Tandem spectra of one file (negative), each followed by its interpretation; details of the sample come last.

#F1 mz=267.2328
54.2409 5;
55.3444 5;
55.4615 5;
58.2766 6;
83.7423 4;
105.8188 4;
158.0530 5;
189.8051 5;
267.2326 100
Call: Tentative composition C17H31O2-. May be an in-source fragment. Eluted at 865 s. Collision energy 30.

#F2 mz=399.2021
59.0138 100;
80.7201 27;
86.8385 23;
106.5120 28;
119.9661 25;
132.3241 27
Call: Composition C20H31O8-; not identified further. A better scan would help confirm this. Some main peaks are unassigned, so the spectrum may be mixed. The spectrum may be mixed. Eluted at 865 s. Collision energy 30.

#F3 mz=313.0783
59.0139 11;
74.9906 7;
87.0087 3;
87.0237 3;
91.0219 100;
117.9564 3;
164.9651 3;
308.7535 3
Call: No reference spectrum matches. Ranked ion formulas (unconfirmed): C11H21O6S2- 0.48. The spectrum may be mixed. Eluted at 867 s. Collision energy 30.

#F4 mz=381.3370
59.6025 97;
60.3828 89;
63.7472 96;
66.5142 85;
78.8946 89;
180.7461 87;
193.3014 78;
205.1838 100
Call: Tentative composition C24H45O3-. A better scan would help confirm this. The spectrum may be mixed. Eluted at 866 s. Collision energy 30.

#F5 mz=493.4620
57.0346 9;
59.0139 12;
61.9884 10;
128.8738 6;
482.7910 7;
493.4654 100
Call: Tentative composition C32H61O3-. A better scan would help confirm this. The spectrum may be mixed. Eluted at 866 s. Collision energy 30.

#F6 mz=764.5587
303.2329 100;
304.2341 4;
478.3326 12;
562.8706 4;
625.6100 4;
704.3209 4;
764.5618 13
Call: Likely formula C44H80NO7P ([M-H]-, ion C44H79NO7P-). A better scan would help confirm this. (p = 0.84). Eluted at 867 s. Collision energy 30.
Fragment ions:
- m/z 764.5618 precursor
- m/z 303.2329 C20H31O2-

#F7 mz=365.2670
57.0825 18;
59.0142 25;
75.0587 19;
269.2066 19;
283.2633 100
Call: Tentative composition C20H38NaO4-. This ion alone may not settle the call. (p = 0.84). Eluted at 866 s. Collision energy 30.
Fragment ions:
- m/z 283.2633 C18H35O2- (loss of C2H3NaO2)
- m/z 59.0142 C2H3O2-

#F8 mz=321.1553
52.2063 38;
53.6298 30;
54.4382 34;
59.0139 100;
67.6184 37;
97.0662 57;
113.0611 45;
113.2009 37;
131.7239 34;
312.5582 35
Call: Tentative composition C14H25O8-. A better scan would help confirm this. Some main peaks are unassigned, so the spectrum may be mixed. Eluted at 866 s. Collision energy 30.

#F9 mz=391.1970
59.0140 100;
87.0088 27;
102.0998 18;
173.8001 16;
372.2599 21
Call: Tentative composition C18H31O9-. (p = 0.81). Eluted at 867 s. Collision energy 30.
Fragment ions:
- m/z 87.0088 C3H3O3-
- m/z 59.0140 C2H3O2-

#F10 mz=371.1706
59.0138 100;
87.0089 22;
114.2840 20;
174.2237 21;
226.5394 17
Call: Composition C18H27O8-; not identified further. (p = 0.92) The spectrum may be mixed. Eluted at 866 s. Collision energy 30.
Fragment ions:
- m/z 87.0089 C3H3O3-
- m/z 59.0138 C2H3O2-

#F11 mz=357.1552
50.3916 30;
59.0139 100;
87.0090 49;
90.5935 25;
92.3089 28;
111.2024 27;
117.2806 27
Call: Composition C17H25O8-; not identified further. (p = 0.97) The spectrum may be mixed. Eluted at 866 s. Collision energy 30.
Fragment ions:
- m/z 87.0090 C3H3O3-
- m/z 59.0139 C2H3O2-

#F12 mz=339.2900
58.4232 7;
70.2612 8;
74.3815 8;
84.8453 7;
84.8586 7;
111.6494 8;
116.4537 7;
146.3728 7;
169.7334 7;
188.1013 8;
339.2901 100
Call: Tentative composition C21H39O3-. A better scan would help confirm this. The spectrum may be mixed. Eluted at 866 s. Collision energy 30.

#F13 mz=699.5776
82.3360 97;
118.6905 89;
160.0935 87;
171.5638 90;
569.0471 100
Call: Likely inorganic or metal-containing ion. A better scan would help confirm this. (p = 0.78). Eluted at 865 s. Collision energy 30.

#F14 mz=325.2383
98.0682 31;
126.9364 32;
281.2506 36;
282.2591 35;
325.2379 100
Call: Tentative composition C19H33O4-. A better scan would help confirm this. The spectrum may be mixed. Eluted at 866 s. Collision energy 30.

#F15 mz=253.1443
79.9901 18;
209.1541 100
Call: Likely formula C14H22O4 ([M-H]-, ion C14H21O4-). (p = 0.82) The spectrum may be mixed. Eluted at 866 s. Collision energy 30.
Fragment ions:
- m/z 209.1541 C13H21O2- (loss of CO2)
- m/z 79.9901 C4O2-•
Ranked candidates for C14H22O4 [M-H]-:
- C=C1C(=O)OC(CCCCCCCC)C1C(=O)O (0.14)
- something else (0.86)

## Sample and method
Species: Caenorhabditis elegans
MS platform: Thermo Orbitrap ID-X Tribrid
This injection: genotype: osm-8(dr170) ptr-23(dr180) double mutant; material: whole worms (day 1 adults); time: day 1 adult; medium: NGM plates with OP50, 51 mM NaCl; method: negative mode lipidomics, C18; sample source: C.Elegans tissue
Project: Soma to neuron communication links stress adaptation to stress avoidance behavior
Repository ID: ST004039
